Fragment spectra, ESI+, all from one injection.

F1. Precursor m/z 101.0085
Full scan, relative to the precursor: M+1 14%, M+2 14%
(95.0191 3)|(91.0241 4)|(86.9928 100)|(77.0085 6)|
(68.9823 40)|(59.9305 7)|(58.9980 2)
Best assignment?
Likely magnesium adduct ion: MgC2H5O3+. Confidence 0.97. Retention time: 0.5 min. CE 40.

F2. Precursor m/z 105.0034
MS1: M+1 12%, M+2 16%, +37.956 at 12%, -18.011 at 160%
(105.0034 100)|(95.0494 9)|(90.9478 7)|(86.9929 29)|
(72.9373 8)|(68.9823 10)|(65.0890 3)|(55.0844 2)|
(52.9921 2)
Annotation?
Neutral losses: H2O to 86.9929, 2 H2O to 68.9823. Retention time: 0.5 min. CE 40.

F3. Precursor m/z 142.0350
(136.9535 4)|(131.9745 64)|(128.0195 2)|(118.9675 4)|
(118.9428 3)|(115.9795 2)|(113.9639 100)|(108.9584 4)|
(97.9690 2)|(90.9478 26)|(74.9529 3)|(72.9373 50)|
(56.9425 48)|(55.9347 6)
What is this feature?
Likely inorganic or metal-containing ion. A better scan would help confirm this. Confidence 0.78. The spectrum may be mixed. Retention time: 0.5 min. CE 40.

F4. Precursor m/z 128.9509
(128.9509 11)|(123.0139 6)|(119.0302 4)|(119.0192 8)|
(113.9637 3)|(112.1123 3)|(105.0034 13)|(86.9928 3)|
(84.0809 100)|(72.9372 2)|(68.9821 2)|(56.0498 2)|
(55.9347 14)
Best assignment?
Likely inorganic or metal-containing ion. A better scan would help confirm this. Confidence 0.78. The spectrum may be mixed. Retention time: 0.6 min. CE 40.

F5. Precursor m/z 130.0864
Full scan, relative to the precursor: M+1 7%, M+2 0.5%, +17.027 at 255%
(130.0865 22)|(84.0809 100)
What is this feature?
Tentatively Pipecolic acid, O=C(O)C1CCCCN1 (C6H11NO2, [M+H]+). Class: Carboxylic acids and derivatives. Confidence 0.67. Retention time: 0.6 min. CE 40.
Peak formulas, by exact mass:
- 84.0809 = C5H10N+ (CH2O2 lost)
- 130.0865 = C6H12NO2+ (precursor)
Candidates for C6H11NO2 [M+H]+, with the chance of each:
- Pipecolic acid, O=C(O)C1CCCCN1: 0.67
- other: 0.33

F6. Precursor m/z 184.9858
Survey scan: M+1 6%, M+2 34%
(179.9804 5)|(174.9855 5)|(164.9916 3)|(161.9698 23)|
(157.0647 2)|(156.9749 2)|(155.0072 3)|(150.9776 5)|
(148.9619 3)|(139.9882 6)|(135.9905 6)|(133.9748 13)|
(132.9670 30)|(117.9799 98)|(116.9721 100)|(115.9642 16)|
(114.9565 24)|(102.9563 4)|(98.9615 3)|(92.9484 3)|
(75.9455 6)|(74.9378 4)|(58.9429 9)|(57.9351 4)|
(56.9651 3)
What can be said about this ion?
Likely inorganic or metal-containing ion. Confidence 0.80. Retention time: 0.6 min. CE 40.

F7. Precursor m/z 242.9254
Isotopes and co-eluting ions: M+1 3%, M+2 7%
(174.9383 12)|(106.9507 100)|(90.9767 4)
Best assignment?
Likely inorganic or metal-containing ion. Confidence 0.80. Retention time: 0.6 min. CE 40.

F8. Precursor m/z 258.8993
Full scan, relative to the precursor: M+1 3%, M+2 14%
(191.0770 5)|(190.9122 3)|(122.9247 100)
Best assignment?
Likely inorganic or metal-containing ion. Confidence 0.80. Retention time: 0.6 min. CE 40.

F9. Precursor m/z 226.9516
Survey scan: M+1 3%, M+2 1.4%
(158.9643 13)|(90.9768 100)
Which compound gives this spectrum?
Likely salt cluster ion: C3HO4F3Na3+. Confidence 0.97. Retention time: 0.6 min. CE 40.

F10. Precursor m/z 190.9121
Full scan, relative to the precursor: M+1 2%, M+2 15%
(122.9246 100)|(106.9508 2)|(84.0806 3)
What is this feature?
Likely salt cluster ion: C2H2O4NaK2+. Confidence 0.97. Retention time: 0.6 min. CE 40.

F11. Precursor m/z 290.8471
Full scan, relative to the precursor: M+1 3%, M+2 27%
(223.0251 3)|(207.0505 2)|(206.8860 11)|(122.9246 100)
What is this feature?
Likely inorganic or metal-containing ion. Confidence 0.80. Retention time: 0.6 min. CE 40.

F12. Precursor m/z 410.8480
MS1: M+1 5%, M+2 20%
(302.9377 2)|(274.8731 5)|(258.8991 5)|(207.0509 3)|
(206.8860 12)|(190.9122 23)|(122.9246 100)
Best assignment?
Likely inorganic or metal-containing ion. Confidence 0.80. Retention time: 0.6 min. CE 40.

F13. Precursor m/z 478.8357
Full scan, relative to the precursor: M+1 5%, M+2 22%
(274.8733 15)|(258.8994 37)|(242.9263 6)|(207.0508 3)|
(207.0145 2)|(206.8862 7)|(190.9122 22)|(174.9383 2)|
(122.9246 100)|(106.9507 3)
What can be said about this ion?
Likely inorganic or metal-containing ion. Confidence 0.80. Retention time: 0.6 min. CE 40.

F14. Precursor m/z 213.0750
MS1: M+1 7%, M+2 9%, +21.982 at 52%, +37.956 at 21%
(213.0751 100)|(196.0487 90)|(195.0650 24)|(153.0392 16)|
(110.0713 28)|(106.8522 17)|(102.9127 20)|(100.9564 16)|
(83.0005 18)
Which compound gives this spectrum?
Tentatively Arginine, NC(N)=NCCCC(N)C(=O)O (C6H14N4O2, [M+K]+). Class: Carboxylic acids and derivatives. Another ion of the same compound would help confirm this. Confidence 0.65. Retention time: 0.6 min. CE 40.
Peak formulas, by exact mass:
- 110.0713 = C5H8N3+
- 195.0650 = C6H12KN4O+ (H2O lost)
- 196.0487 = C6H11KN3O2+ (NH3 lost)
- 213.0751 = C6H14KN4O2+ (precursor)

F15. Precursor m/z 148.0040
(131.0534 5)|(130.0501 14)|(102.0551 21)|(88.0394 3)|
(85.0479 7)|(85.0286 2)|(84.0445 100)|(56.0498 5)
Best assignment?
Composition C2H7NNaO3S+; not identified further. A better scan would help confirm this. Much of the strong signal is not assigned to this ion. The spectrum may be mixed. Retention time: 0.6 min. CE 40.

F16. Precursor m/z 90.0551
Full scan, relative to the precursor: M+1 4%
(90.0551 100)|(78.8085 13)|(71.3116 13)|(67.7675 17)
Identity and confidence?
Composition C3H8NO2+; not identified further. May be an in-source fragment. Retention time: 0.7 min. CE 40.

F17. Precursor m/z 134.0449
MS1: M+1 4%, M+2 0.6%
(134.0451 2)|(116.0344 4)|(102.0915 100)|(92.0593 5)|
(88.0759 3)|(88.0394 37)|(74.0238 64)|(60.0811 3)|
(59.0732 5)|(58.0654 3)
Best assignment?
Composition C4H8NO4+; not identified further. Class: Carboxylic acids and derivatives. Confidence 1.00. Retention time: 0.7 min. CE 40.
Peak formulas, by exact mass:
- 74.0238 = C2H4NO2+ (C2H4O2 lost)
- 88.0394 = C3H6NO2+ (CH2O2 lost)
- 116.0344 = C4H6NO3+ (H2O lost)
- 134.0451 = C4H8NO4+ (precursor)

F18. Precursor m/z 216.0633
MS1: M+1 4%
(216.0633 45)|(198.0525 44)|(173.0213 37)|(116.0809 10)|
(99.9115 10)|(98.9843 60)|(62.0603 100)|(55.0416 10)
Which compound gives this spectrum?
Likely glycerol-3-phosphoethanolamine, NCCOP(=O)(O)OCC(O)CO (C5H14NO6P, [M+H]+). Class: Glycerophospholipids. Confidence 0.87. Retention time: 0.7 min. CE 40.
Peak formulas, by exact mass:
- 62.0603 = C2H8NO+
- 98.9843 = H4O4P+
- 173.0213 = C3H10O6P+ (C2H5N lost)
- 198.0525 = C5H13NO5P+ (H2O lost)
- 216.0633 = C5H15NO6P+ (precursor)
Candidates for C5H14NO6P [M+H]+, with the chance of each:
- glycerol-3-phosphoethanolamine, NCCOP(=O)(O)OCC(O)CO: 0.87
- other: 0.13

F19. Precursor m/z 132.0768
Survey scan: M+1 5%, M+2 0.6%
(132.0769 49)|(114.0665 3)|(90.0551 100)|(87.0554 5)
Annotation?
Likely Creatine, CN(CC(=O)O)C(=N)N (C4H9N3O2, [M+H]+). Class: Carboxylic acids and derivatives. Confidence 0.86. Retention time: 0.7 min. CE 40.
Peak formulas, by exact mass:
- 87.0554 = C3H7N2O+ (CH3NO lost)
- 90.0551 = C3H8NO2+ (CH2N2 lost)
- 132.0769 = C4H10N3O2+ (precursor)
Candidates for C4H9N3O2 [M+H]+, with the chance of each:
- Creatine, CN(CC(=O)O)C(=N)N: 0.86
- other: 0.14

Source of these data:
Organism or sample type: Mus musculus
Acquired on: Thermo Q Exactive HF hybrid Orbitrap
Study design: Metabolomics of mouse brown adipose tissue after two days of cold exposure compared with room-temperature controls. The design asks how acute cold changes the brown fat metabolome in wild-type mice.
Time: 2 days
Treatment: room temperature control 23 C
Genotype: wild type
Material: brown adipose tissue
Method: positive mode, BEH C18
Dataset: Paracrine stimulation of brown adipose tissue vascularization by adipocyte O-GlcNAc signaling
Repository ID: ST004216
